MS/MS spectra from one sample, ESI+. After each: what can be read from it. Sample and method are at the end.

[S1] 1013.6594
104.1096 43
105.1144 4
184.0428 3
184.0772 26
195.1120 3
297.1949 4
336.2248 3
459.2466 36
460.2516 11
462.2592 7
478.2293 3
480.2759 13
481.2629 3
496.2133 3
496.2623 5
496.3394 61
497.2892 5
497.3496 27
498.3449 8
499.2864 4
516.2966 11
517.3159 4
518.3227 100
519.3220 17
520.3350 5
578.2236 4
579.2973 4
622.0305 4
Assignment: Ion formula probably C48H100N2NaO14P2+. RT 5.9 min.
Peak formulas, by exact mass: 184.0772 C12H10NO+

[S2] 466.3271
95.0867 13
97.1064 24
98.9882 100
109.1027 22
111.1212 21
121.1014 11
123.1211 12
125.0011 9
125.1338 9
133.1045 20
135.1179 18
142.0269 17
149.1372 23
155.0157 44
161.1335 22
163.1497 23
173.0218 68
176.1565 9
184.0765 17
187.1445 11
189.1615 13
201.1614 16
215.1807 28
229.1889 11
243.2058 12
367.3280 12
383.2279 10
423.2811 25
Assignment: Tentatively the lipid LPE O-18:1 (C23H48NO6P, [M+H]+). This scan alone may not settle the call. RT 6.1 min.
Peak formulas, by exact mass: 215.1807 C16H23+; 173.0218 C3H10O6P+; 163.1497 C12H19+; 161.1335 C12H17+; 142.0269 C2H9NO4P+; 135.1179 C10H15+; 125.1338 C9H17+; 125.0011 C2H6O4P+; 121.1014 C9H13+; 109.1027 C8H13+; 95.0867 C7H11+

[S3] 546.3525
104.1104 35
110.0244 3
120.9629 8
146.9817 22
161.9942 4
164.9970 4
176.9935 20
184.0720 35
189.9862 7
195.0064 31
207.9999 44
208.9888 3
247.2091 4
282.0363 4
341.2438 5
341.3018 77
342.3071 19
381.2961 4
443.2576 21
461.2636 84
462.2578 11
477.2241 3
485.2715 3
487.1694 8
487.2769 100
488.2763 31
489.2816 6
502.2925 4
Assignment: Probably LPC 18:0, C26H54NO7P, as [M+Na]+. RT 6.5 min.
Peak formulas, by exact mass: 488.2763 C22H44NNaO7P+ (C4H10 lost); 487.2769 C23H45NaO7P+ (C3H9N lost); 462.2578 C20H42NNaO7P+ (C6H12 lost); 461.2636 C21H43NaO7P+ (C5H11N lost); 341.2438 C16H38O5P+; 189.9862 C3H6NNaO5P+; 146.9817 C2H5NaO4P+

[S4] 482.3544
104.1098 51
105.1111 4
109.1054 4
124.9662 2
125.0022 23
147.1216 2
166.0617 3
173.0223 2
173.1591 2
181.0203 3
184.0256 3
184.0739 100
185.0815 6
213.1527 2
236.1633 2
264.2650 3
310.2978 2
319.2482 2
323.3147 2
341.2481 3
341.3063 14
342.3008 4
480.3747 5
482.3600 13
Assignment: [M+H]+ of C24H52NO6P; a weak lead is CCCCCCCCOCC(COCCCCCCCC)OP(=O)([O-])OCC[N+](C)(C)C or something close to it. Likely class: Glycerophospholipids. RT 6.6 min.
Peak formulas, by exact mass: 482.3600 C24H53NO6P+ (precursor); 341.3063 C21H41O3+ (C3H12NO3P lost); 184.0739 C5H15NO4P+

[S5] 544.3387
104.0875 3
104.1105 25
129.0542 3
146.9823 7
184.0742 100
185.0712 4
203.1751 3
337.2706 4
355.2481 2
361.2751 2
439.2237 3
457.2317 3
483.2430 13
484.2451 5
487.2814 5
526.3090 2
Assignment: Probably LPC 20:4, C28H50NO7P, as [M+H]+. RT 5.8 min.
Peak formulas, by exact mass: 487.2814 C25H44O7P+ (C3H7N lost)

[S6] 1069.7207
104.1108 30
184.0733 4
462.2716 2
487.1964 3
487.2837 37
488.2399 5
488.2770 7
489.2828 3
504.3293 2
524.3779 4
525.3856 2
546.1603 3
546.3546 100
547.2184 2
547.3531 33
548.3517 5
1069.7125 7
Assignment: The ion is C52H108N2NaO14P2+. Some main peaks are unassigned, so the spectrum may be mixed. RT 6.4 min.

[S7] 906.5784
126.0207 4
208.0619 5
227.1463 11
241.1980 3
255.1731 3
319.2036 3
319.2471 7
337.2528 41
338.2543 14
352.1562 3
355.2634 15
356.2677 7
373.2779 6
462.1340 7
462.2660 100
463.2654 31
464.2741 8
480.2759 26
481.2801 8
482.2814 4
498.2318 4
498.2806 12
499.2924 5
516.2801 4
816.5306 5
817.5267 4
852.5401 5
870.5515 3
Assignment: Tentatively CC(CCC(=O)OC1CCC2(C)C(C1)CC(O)C1C2CC(O)C2(C)C(C(C)CCC(=O)NCCS(=O)(=O)O)CCC12)C1CCC2C3C(O)CC4CC(O)CCC4(C)C3CC(O)C12C (C50H83NO11S, [M+H]+). RT 6.4 min.
Candidates for C50H83NO11S [M+H]+, with the chance of each: CC(CCC(=O)OC1CCC2(C)C(C1)CC(O)C1C2CC(O)C2(C)C(C(C)CCC(=O)NCCS(=O)(=O)O)CCC12)C1CCC2C3C(O)CC4CC(O)CCC4(C)C3CC(O)C12C, p=0.66; CC(CCC(=O)NCCS(=O)(=O)OC1CCC2(C)C(C1)CC(O)C1C2CC(O)C2(C)C(C(C)CCC(=O)O)CCC12)C1CCC2C3C(O)CC4CC(O)CCC4(C)C3CC(O)C12C, p=0.12; something else, p=0.22
Peak formulas, by exact mass: 852.5401 C50H78NO8S+ (3 H2O lost); 817.5267 C47H77O9S+ (C3H7NO2 lost); 355.2634 C24H35O2+; 337.2528 C24H33O+; 208.0619 C10H10NO4+

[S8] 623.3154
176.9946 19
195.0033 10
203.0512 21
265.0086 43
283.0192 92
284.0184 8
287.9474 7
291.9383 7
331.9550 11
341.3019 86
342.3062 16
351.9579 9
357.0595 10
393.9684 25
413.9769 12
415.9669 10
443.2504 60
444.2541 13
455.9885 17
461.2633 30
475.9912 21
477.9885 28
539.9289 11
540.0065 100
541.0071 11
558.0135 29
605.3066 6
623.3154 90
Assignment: Ion formula probably C27H53NaO12P+. RT 6.7 min.

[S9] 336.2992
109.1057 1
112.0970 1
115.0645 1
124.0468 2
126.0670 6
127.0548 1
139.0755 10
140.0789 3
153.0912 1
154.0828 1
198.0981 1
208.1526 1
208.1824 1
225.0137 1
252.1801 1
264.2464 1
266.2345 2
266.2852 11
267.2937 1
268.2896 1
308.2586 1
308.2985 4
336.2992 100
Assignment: Likely formula C20H37N3O ([M+H]+, ion C20H38N3O+). RT 6.2 min.
Peak formulas, by exact mass: 336.2992 C20H38N3O+ (precursor); 266.2852 C18H36N+ (C2H2N2O lost); 264.2464 C16H30N3+ (C4H8O lost); 208.1824 C12H22N3+ (C8H16O lost); 127.0548 C10H7+; 126.0670 C5H8N3O+

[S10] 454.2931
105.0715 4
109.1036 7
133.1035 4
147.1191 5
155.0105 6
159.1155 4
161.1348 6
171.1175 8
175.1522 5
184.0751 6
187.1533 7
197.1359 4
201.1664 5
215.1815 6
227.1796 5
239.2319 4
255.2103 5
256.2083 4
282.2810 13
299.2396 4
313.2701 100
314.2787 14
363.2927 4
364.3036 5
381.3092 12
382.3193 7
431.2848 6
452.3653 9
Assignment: The ion is C21H45NO7P+. RT 5.8 min.

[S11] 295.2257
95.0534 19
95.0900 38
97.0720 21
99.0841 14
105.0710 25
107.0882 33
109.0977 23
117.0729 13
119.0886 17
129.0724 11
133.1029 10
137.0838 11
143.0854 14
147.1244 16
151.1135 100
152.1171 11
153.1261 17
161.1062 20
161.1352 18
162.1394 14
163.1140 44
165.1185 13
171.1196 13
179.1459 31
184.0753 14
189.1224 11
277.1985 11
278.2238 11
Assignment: Ion formula probably C18H31O3+. Some main peaks are unassigned, so the spectrum may be mixed. RT 6.2 min.

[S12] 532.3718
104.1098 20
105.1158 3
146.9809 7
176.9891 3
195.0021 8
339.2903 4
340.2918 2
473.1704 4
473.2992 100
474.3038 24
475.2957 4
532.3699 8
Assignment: Probably LPC O-18:0, C26H56NO6P, as [M+Na]+. RT 6.6 min.
Peak formulas, by exact mass: 532.3699 C26H56NNaO6P+ (precursor); 473.2992 C23H47NaO6P+ (C3H9N lost); 146.9809 C2H5NaO4P+

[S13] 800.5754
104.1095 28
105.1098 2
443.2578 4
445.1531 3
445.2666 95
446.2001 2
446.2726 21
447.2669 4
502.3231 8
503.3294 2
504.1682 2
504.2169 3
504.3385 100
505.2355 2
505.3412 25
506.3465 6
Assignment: Ion formula probably C44H83NO9P+. RT 6.1 min.

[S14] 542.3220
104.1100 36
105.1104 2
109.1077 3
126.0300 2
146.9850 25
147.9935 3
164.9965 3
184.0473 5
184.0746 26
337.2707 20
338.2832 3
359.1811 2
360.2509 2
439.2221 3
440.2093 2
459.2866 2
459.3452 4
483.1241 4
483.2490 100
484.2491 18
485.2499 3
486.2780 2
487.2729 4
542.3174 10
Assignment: Likely formula C26H50NO7P ([M+Na]+, ion C26H50NNaO7P+). Likely class: Glycerophospholipids. RT 5.7 min.
Peak formulas, by exact mass: 542.3174 C26H50NNaO7P+ (precursor); 484.2491 C22H40NNaO7P+ (C4H10 lost); 483.2490 C23H41NaO7P+ (C3H9N lost); 337.2707 C19H38NaO3+; 146.9850 C4H4O4P+

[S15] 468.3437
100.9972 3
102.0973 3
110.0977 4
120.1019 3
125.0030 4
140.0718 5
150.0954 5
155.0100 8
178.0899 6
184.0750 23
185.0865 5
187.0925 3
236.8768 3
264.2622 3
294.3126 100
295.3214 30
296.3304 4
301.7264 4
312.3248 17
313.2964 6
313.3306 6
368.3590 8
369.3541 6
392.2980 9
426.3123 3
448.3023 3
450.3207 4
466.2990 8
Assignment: The ion is C23H51NO6P+. RT 6.6 min.

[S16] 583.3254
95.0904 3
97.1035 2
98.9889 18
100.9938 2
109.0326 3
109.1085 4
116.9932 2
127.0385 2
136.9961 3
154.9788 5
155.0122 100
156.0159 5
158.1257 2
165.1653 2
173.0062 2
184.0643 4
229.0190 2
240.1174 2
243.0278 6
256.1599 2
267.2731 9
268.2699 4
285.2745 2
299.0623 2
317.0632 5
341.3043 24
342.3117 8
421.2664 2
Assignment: Probably LPI 18:0, C27H53O12P, as [M+H-H2O]+. RT 6.6 min.
Peak formulas, by exact mass: 341.3043 C21H41O3+

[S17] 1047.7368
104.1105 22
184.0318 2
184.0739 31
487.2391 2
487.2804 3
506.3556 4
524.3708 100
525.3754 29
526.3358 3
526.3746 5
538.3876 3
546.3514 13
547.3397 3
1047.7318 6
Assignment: The ion is C52H109N2O14P2+. Some main peaks are unassigned, so the spectrum may be mixed. RT 6.4 min.

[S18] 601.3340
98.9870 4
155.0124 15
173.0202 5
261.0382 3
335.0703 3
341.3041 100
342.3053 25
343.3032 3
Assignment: Probably LPI 18:0, C27H53O12P, as [M+H]+. RT 6.6 min.
Peak formulas, by exact mass: 341.3041 C21H41O3+; 173.0202 C3H10O6P+

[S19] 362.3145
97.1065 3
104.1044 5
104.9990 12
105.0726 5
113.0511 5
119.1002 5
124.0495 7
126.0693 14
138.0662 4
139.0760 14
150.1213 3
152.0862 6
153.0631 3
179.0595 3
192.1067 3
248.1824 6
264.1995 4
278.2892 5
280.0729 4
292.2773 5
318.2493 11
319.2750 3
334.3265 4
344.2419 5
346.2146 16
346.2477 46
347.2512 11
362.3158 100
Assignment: Ion formula probably C20H41N3NaO+. This ion alone may not settle the call. Some main peaks are unassigned, so the spectrum may be mixed. RT 6.3 min.

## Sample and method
Source given for the study: animalia
Instrument: maXis
Preparation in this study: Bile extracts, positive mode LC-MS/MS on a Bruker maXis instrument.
Method: positive mode LC-MS/MS, maXis
Material: bile
Title: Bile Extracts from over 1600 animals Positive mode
